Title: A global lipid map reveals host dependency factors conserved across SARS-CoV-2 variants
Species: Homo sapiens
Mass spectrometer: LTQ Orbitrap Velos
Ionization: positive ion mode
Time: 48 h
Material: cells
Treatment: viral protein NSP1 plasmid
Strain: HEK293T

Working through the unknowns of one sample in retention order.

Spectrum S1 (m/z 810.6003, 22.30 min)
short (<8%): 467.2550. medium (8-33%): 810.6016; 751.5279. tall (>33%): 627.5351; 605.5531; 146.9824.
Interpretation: Ion formula probably C44H86NNaO8P+. This scan alone may not settle the call.
Peaks: 146.9824 C2H5NaO4P+; 467.2550 C23H41NaO6P+; 627.5351 C39H72NaO4+; 751.5279 C41H77NaO8P+; 810.6016 C44H86NNaO8P+ (precursor)

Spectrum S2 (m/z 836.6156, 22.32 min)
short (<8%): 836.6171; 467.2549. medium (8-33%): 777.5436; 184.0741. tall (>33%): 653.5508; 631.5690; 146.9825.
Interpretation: Likely formula C46H88NO8P ([M+Na]+, ion C46H88NNaO8P+). This scan alone may not settle the call.
Peaks: 146.9825 C2H5NaO4P+; 467.2549 C23H41NaO6P+; 777.5436 C43H79NaO8P+; 836.6171 C46H88NNaO8P+ (precursor)

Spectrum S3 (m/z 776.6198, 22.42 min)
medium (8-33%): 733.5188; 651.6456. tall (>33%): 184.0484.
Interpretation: Ion formula C43H87NO8P+; adduct and structure open. This scan alone may not settle the call.

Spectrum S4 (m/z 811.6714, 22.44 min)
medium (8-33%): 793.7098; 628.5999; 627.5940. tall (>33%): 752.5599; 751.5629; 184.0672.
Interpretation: Ion formula probably C47H92N2O6P+. This scan alone may not settle the call. Much of the strong signal is not assigned to this ion.

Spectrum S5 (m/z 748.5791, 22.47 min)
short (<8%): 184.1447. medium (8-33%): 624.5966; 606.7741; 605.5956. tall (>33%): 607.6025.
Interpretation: Ion formula probably C41H81NO8P+. The selected precursor is its M+2 isotope peak.

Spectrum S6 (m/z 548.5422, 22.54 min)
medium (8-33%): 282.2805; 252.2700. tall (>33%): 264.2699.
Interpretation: Probably Cer 36:1;O2, C36H71NO3, as [M+H-H2O]+.
Peaks: 252.2700 C17H34N+; 264.2699 C18H34N+; 282.2805 C18H36NO+

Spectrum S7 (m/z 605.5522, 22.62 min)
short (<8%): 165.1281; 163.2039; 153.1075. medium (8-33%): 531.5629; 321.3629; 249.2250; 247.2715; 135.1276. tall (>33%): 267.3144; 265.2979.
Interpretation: Ion formula probably C39H73O4+. This scan alone may not settle the call. Much of the strong signal is not assigned to this ion.

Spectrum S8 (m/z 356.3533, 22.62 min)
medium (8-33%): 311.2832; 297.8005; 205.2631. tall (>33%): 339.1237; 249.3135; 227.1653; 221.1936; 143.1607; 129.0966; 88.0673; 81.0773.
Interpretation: Ion formula probably C22H46NO2+. Much of the strong signal is not assigned to this ion.

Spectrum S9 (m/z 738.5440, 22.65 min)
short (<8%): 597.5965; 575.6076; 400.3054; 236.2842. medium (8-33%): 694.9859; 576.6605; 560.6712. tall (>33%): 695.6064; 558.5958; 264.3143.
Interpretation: Ion formula C40H78NNaO7P+; adduct and structure open. This scan alone may not settle the call. Much of the strong signal is not assigned to this ion.

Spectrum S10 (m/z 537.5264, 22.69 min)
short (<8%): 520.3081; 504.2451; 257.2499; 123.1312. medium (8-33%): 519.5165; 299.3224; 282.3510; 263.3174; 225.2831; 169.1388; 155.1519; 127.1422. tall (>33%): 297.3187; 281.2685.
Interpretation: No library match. No formula scored well. Losses from the precursor: H2O to 519.5165.

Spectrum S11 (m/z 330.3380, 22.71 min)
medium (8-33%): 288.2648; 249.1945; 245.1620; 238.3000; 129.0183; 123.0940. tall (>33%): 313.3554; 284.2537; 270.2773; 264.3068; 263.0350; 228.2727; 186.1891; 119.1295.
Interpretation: Ion formula probably C20H44NO2+. Much of the strong signal is not assigned to this ion.

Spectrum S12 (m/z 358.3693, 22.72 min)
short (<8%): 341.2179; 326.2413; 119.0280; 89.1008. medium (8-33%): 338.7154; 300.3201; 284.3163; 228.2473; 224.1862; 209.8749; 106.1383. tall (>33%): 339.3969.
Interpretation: Ion formula probably C22H48NO2+. Much of the strong signal is not assigned to this ion.

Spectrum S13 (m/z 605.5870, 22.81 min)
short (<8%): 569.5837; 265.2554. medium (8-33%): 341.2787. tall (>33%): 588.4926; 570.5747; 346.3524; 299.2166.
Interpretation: Reads as inorganic or metal-containing ion. This scan alone may not settle the call.

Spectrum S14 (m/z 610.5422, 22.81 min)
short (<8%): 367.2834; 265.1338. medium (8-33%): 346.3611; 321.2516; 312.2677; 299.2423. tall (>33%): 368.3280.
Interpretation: Ion formula probably C37H72NO5+. This scan alone may not settle the call.

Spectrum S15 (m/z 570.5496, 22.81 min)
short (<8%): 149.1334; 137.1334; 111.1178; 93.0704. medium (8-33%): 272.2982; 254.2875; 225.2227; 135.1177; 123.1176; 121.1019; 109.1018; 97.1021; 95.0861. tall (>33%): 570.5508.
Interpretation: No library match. No formula scored well. Fragments with one fitting formula: 149.1334 C11H17+, 137.1334 C10H17+, 135.1177 C10H15+, 123.1176 C9H15+, 121.1019 C9H13+, 111.1178 C8H15+, 109.1018 C8H13+, 97.1021 C7H13+, 95.0861 C7H11+, 93.0704 C7H9+.
